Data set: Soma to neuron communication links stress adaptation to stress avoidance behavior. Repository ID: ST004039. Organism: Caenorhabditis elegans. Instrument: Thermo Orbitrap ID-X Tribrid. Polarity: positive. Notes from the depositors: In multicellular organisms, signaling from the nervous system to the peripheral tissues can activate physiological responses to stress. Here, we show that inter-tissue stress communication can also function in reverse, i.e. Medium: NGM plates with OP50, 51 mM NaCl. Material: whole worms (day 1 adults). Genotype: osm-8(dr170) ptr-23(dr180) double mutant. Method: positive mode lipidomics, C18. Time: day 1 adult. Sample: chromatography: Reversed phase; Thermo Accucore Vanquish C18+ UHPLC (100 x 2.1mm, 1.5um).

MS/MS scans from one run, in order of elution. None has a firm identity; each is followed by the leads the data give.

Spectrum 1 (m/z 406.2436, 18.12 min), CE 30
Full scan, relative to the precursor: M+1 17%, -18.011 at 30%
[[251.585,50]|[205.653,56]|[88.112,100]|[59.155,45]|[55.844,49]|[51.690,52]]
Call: Best ion formula, uncertain: C19H36NO8+. A better scan would help confirm this. Much of the strong signal is not assigned to this ion.

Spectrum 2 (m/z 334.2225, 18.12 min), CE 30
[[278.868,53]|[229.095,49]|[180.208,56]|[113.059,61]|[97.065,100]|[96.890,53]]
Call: Best ion formula, uncertain: C16H32NO6+. A better scan would help confirm this. Much of the strong signal is not assigned to this ion. The spectrum may be mixed.

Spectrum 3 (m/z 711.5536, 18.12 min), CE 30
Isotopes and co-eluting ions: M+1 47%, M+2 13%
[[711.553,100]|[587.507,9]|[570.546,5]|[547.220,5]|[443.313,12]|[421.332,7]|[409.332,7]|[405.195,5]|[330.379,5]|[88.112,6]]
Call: Best ion formula, uncertain: C43H76NaO6+. This ion alone may not settle the call.

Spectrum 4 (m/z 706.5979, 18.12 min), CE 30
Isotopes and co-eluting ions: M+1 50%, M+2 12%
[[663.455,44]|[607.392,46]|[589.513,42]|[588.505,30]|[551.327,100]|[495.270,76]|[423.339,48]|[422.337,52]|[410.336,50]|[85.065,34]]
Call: Best ion formula, uncertain: C43H80NO6+. Much of the strong signal is not assigned to this ion.

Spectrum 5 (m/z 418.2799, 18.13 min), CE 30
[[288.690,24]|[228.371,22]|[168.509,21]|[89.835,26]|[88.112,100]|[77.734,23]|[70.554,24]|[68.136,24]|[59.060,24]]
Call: Best ion formula, uncertain: C21H40NO7+. A better scan would help confirm this. Much of the strong signal is not assigned to this ion. The spectrum may be mixed.

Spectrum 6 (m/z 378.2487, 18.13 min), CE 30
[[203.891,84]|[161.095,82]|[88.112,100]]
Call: Best ion formula, uncertain: C18H36NO7+. A better scan would help confirm this. The spectrum may be mixed.
Peak formulas, by exact mass: 88.112 C5H14N+; 161.095 C11H13O+

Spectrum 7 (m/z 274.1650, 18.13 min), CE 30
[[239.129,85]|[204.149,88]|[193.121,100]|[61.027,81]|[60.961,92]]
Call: Ion formula C13H24NO5+; adduct and structure open. A better scan would help confirm this. The spectrum may be mixed.

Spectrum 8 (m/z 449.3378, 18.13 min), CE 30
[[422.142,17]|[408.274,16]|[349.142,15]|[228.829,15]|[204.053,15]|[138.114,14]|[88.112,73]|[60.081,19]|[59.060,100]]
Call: Formula candidates: C26H45N2O4+ (58% of fragment height). If right, neutral C26H44N2O4, [M+H]+. Assuming C26H45N2O4+: main product ions: 88.112 C5H14N+, 60.081 C3H10N+, 59.060 C2H7N2+. The spectrum may be mixed.

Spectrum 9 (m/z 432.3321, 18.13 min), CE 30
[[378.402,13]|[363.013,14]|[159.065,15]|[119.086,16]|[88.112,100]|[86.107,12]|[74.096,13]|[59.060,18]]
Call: Ion formula C23H46NO6+; adduct and structure open. A better scan would help confirm this. The spectrum may be mixed.
Peak formulas, by exact mass: 119.086 C9H11+; 159.065 C7H11O4+

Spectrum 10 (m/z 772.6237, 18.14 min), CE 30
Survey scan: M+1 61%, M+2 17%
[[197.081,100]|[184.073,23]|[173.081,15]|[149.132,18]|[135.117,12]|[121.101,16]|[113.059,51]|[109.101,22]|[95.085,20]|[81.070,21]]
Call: Best ion formula, uncertain: C44H87NO7P+. A better scan would help confirm this.
Peak formulas, by exact mass: 81.070 C6H9+; 95.085 C7H11+; 109.101 C8H13+; 113.059 C6H9O2+; 121.101 C9H13+; 135.117 C10H15+; 149.132 C11H17+; 173.081 C8H13O4+; 184.073 C5H15NO4P+; 197.081 C10H13O4+

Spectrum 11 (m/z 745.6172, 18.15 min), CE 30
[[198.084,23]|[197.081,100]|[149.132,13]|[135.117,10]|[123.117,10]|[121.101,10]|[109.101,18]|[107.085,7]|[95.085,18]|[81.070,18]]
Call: Ion C46H82NO6+, likely [M+NH4]+ of C46H78O6; structure open. The selected precursor is its M+1 isotope peak.

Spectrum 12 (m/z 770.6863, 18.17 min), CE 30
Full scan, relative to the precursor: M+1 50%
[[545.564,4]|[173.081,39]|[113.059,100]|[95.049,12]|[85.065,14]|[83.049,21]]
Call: Ion C46H92NO7+, likely [M+NH4]+ of C46H88O7; structure open.
Peak formulas, by exact mass: 83.049 C5H7O+; 85.065 C5H9O+; 95.049 C6H7O+; 113.059 C6H9O2+; 173.081 C8H13O4+

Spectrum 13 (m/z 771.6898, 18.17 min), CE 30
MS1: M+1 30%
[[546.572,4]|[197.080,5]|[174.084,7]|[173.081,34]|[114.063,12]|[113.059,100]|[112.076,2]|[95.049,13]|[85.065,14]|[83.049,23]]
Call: Best ion formula, uncertain: C46H92NO7+. The selected precursor is its M+1 isotope peak.

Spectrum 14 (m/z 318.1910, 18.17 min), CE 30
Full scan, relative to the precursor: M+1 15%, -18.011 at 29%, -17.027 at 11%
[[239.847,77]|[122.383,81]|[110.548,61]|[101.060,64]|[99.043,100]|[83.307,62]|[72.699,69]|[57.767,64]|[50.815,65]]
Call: Ion formula C15H28NO6+; adduct and structure open. Much of the strong signal is not assigned to this ion.

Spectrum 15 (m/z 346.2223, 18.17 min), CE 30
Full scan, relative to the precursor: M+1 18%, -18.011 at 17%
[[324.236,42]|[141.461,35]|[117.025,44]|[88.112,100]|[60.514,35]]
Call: Best ion formula, uncertain: C17H32NO6+. A better scan would help confirm this. Much of the strong signal is not assigned to this ion.

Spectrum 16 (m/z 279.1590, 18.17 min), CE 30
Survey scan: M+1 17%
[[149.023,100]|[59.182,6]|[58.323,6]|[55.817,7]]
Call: Ion formula C16H23O4+; adduct and structure open. Class: Benzene and substituted derivatives. A better scan would help confirm this.
Possible structures for C16H22O4 [M+H]+ (probability): Dibutyl phthalate, CCCCOC(=O)c1ccccc1C(=O)OCCCC 8%; Octyl hydrogen phthalate, CCCCCCCCOC(=O)c1ccccc1C(=O)O 4%; Diisobutyl phthalate, CC(C)COC(=O)c1ccccc1C(=O)OCC(C)C 4%; none of these 84%
Peak formulas, by exact mass: 149.023 C8H5O3+

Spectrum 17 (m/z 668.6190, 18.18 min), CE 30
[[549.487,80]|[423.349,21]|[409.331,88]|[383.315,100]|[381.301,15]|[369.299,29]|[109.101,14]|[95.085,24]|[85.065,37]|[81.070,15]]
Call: Best ion formula, uncertain: C41H82NO5+. The spectrum may be mixed.
Peak formulas, by exact mass: 81.070 C6H9+; 85.065 C5H9O+; 95.085 C7H11+; 109.101 C8H13+; 369.299 C22H41O4+; 383.315 C23H43O4+

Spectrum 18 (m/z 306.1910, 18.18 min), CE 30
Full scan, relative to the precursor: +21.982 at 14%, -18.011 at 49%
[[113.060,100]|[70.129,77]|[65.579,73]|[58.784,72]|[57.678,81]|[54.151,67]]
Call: Best ion formula, uncertain: C14H28NO6+. This ion alone may not settle the call. Much of the strong signal is not assigned to this ion.

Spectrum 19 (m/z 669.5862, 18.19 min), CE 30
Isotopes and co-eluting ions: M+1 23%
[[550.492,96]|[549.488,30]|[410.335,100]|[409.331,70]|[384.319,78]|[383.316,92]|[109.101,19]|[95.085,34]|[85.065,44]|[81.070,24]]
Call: Ion formula C40H78NO6+; adduct and structure open. The selected precursor is its M+1 isotope peak.

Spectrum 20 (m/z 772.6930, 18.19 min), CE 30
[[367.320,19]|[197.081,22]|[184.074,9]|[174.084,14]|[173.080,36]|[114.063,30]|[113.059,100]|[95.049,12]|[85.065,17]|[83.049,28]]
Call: Best ion formula, uncertain: C46H92NO7+. The selected precursor is its M+2 isotope peak. The spectrum may be mixed.

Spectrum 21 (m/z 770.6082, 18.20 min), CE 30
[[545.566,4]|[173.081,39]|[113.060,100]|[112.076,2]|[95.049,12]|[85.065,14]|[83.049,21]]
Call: Fragments with one fitting formula: 173.081 C8H13O4+, 113.060 C6H9O2+, 95.049 C6H7O+, 85.065 C5H9O+, 83.049 C5H7O+. The spectrum may be mixed.

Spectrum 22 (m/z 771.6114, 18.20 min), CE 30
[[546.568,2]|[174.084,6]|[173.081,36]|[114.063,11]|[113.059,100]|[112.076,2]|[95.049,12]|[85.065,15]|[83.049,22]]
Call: Fragments with one fitting formula: 173.081 C8H13O4+, 113.059 C6H9O2+, 95.049 C6H7O+, 85.065 C5H9O+, 83.049 C5H7O+. The spectrum may be mixed.

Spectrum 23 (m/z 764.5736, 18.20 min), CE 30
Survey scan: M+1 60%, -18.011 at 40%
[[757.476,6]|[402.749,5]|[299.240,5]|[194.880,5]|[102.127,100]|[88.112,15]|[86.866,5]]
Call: Fragments with one fitting formula: 102.127 C6H16N+, 88.112 C5H14N+.

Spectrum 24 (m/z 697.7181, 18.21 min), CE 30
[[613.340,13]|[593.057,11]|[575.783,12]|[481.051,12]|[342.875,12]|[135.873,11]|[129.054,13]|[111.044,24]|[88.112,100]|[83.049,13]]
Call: Formula candidates: C44H93N2O3+ (48% of fragment height). If right, neutral C44H92N2O3, [M+H]+. Assuming C44H93N2O3+: assigned ions: 129.054 C6H9O3+, 111.044 C6H7O2+, 88.112 C5H14N+, 83.049 C5H7O+. The spectrum may be mixed.

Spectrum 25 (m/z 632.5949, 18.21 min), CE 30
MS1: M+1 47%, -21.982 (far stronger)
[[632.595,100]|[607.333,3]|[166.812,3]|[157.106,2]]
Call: Ion formula C39H79NNaO3+; adduct and structure open. This ion alone may not settle the call.

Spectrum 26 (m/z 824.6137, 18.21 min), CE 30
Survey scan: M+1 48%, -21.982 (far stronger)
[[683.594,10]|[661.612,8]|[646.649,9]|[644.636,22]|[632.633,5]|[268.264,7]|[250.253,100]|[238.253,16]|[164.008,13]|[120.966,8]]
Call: Best ion formula, uncertain: C45H88NNaO8P+.
Peak formulas, by exact mass: 164.008 C2H8NNaO4P+; 238.253 C16H32N+; 250.253 C17H32N+; 268.264 C17H34NO+; 632.633 C42H82NO2+; 646.649 C43H84NO2+; 661.612 C43H81O4+; 683.594 C43H80NaO4+

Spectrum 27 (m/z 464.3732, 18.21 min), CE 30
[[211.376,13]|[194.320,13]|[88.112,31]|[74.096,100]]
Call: Best ion formula, uncertain: C28H50NO4+. The spectrum may be mixed.
Peak formulas, by exact mass: 74.096 C4H12N+; 88.112 C5H14N+

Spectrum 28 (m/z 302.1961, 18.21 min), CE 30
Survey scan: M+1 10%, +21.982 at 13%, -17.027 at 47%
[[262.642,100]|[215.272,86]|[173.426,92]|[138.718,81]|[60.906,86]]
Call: Best ion formula, uncertain: C15H28NO5+. A better scan would help confirm this. Much of the strong signal is not assigned to this ion.

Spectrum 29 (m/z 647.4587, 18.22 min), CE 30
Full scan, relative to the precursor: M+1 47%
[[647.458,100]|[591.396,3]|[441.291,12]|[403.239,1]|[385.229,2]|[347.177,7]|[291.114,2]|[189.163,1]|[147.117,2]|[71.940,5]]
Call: Tentatively Irgafos 168, CC(C)(C)c1ccc(OP(Oc2ccc(C(C)(C)C)cc2C(C)(C)C)Oc2ccc(C(C)(C)C)cc2C(C)(C)C)c(C(C)(C)C)c1 (C42H63O3P, [M+H]+). Class: Benzene and substituted derivatives.
Possible structures for C42H63O3P [M+H]+ (probability): Irgafos 168, CC(C)(C)c1ccc(OP(Oc2ccc(C(C)(C)C)cc2C(C)(C)C)Oc2ccc(C(C)(C)C)cc2C(C)(C)C)c(C(C)(C)C)c1 60%; tris(3,5-ditert-butylphenyl) phosphite, CC(C)(C)c1cc(OP(Oc2cc(C(C)(C)C)cc(C(C)(C)C)c2)Oc2cc(C(C)(C)C)cc(C(C)(C)C)c2)cc(C(C)(C)C)c1 4%; none of these 36%
Peak formulas, by exact mass: 147.117 C11H15+; 189.163 C14H21+; 291.114 C16H20O3P+; 347.177 C20H28O3P+; 403.239 C24H36O3P+; 591.396 C38H56O3P+ (loss of C4H8); 647.458 C42H64O3P+ (precursor)

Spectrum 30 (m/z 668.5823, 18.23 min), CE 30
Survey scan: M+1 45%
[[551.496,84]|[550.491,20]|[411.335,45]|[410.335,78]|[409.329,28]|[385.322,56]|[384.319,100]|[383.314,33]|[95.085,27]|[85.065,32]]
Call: Ion formula C40H78NO6+; adduct and structure open. A better scan would help confirm this.
